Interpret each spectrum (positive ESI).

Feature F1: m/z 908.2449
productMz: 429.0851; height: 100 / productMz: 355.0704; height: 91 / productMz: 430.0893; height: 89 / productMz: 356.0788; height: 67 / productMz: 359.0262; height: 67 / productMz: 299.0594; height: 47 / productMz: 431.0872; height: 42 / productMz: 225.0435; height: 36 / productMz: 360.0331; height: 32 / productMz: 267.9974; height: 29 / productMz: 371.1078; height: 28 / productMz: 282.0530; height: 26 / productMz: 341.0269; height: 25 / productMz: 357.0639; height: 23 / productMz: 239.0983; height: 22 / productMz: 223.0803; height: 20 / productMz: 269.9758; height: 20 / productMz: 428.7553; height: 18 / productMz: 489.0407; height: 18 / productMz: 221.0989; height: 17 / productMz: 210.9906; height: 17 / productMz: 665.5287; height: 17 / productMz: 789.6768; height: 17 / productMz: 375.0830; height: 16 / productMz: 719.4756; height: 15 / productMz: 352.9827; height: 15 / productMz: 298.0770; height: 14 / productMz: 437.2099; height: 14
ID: Likely siloxane background ion. A better scan would help confirm this. (p = 0.93). It comes off at 11.7 min.

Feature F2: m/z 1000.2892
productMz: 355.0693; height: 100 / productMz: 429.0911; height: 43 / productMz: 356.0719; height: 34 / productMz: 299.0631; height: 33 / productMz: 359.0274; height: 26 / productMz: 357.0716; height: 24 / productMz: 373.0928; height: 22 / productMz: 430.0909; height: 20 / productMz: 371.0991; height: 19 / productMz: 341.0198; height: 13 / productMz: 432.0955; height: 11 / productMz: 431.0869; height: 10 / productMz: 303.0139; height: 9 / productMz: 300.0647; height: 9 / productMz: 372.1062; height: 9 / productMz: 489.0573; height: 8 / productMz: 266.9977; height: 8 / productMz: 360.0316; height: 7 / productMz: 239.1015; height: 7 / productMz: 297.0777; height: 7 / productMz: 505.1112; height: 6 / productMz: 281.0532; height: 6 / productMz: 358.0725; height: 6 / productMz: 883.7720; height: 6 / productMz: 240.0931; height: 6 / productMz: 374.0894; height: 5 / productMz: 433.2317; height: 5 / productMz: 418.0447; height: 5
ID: Likely siloxane background ion. A better scan would help confirm this. (p = 0.93). It comes off at 11.7 min.

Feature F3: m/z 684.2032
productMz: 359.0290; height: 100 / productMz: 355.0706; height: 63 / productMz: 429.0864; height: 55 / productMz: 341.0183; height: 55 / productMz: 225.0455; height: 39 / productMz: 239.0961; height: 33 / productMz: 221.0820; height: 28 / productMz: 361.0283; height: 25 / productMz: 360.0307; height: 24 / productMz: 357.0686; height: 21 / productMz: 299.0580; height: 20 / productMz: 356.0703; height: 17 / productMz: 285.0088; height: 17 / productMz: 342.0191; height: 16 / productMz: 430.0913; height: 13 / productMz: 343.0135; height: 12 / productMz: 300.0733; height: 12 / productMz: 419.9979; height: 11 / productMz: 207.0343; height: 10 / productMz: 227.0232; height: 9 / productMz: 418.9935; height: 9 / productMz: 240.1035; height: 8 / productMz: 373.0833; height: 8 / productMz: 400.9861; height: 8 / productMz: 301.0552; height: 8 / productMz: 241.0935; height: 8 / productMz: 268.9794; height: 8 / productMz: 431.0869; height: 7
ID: Likely siloxane background ion. A better scan would help confirm this. (p = 0.93). It comes off at 11.8 min.

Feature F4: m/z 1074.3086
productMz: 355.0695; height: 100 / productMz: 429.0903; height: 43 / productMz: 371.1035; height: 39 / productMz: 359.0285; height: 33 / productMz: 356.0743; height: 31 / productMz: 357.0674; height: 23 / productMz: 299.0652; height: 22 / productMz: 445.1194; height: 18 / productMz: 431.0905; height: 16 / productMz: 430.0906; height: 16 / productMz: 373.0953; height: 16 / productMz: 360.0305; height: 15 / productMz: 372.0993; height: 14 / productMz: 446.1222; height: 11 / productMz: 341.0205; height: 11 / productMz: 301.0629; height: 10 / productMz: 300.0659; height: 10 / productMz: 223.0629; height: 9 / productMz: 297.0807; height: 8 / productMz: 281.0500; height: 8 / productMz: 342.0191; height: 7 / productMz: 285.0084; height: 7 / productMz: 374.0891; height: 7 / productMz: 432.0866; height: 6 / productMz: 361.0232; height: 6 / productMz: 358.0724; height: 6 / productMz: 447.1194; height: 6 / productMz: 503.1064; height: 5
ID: Likely siloxane background ion. (p = 0.95). It comes off at 11.9 min.

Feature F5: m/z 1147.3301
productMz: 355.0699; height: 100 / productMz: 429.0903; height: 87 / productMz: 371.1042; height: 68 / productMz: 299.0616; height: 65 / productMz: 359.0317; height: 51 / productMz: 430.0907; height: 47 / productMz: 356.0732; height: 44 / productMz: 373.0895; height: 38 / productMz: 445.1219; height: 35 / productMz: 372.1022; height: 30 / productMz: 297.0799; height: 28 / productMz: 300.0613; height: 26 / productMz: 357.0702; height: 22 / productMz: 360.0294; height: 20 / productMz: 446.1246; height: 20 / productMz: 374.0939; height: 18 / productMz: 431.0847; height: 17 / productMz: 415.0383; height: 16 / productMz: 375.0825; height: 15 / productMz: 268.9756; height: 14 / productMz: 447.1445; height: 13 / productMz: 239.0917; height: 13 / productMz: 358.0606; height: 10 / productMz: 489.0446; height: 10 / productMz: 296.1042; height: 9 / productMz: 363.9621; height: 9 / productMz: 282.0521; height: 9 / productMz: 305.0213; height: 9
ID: Likely siloxane background ion. (p = 0.95). It comes off at 11.9 min.

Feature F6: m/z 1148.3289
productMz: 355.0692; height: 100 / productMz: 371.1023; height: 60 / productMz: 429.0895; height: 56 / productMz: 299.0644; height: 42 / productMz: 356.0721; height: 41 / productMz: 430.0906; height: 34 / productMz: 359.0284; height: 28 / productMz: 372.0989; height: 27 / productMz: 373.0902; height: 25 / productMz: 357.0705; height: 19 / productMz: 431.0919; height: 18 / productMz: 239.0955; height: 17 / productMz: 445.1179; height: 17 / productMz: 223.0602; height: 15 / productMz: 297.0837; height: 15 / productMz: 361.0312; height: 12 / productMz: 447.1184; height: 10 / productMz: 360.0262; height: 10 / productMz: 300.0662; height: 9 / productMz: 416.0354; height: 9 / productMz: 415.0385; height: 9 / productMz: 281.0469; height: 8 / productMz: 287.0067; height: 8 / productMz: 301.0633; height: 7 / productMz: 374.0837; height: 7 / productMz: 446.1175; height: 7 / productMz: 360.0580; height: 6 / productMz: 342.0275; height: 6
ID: Likely siloxane background ion. (p = 0.95). It comes off at 11.9 min.

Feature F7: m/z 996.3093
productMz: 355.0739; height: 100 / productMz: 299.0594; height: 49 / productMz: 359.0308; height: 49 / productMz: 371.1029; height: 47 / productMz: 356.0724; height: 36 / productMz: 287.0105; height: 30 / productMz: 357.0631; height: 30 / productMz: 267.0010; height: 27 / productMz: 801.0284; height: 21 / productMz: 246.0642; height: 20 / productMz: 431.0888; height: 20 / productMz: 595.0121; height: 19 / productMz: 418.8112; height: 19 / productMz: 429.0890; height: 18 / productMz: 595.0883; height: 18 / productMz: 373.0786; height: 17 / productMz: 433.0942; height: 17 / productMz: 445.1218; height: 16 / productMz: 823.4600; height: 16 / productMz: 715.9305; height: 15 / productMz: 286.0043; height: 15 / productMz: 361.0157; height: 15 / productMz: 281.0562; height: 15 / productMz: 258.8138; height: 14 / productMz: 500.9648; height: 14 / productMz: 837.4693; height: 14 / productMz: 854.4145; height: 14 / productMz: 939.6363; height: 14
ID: Likely siloxane background ion. A better scan would help confirm this. (p = 0.93). It comes off at 12.1 min.

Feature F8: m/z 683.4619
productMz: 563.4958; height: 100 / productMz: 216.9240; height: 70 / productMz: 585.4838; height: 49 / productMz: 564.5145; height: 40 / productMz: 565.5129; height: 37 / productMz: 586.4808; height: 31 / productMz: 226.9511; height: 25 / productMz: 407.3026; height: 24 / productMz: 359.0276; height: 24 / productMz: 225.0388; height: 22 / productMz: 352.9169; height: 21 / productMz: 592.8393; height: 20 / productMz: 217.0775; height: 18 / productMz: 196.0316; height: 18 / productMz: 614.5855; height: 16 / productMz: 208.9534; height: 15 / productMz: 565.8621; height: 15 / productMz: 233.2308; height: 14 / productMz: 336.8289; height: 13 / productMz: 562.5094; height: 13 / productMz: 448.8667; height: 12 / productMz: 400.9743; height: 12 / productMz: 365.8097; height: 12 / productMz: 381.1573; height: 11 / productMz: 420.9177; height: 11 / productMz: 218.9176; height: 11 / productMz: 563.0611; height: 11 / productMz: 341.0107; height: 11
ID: Ion formula probably C36H69NaO8P+. Some main peaks are unassigned, so the spectrum may be mixed. It comes off at 12.1 min.

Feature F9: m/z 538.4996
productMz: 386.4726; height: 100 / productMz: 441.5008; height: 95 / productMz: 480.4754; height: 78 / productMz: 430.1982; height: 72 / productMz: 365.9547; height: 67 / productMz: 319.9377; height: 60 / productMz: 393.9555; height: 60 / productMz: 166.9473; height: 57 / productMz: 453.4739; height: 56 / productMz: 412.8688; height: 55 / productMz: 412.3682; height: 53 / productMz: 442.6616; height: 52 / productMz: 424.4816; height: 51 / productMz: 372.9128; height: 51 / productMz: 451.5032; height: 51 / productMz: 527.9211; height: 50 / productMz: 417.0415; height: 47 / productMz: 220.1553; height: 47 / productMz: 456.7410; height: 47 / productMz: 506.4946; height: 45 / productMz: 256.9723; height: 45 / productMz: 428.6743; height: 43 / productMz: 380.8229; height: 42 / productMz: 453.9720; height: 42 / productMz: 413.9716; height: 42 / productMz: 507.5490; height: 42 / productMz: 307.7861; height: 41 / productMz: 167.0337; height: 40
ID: Likely inorganic or metal-containing ion. (p = 0.65). It comes off at 12.4 min.

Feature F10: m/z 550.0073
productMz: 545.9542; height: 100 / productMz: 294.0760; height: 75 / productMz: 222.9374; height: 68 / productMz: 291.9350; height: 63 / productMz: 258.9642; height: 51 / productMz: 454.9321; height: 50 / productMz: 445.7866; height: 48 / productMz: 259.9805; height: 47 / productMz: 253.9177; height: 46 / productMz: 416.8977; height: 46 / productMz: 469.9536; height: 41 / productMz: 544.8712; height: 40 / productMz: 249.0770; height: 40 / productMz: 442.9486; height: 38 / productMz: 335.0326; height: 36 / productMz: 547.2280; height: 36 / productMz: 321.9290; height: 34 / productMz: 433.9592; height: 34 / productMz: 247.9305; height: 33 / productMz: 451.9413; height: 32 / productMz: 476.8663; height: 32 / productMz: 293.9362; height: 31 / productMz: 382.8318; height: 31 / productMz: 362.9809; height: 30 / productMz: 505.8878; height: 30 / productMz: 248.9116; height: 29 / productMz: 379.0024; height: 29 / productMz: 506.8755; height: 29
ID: Likely inorganic or metal-containing ion. (p = 0.65). It comes off at 12.8 min.

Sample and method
Instrument: maXis
Run type: blank
Method: C18 reversed phase, ESI, maXis Q-TOF
Dataset: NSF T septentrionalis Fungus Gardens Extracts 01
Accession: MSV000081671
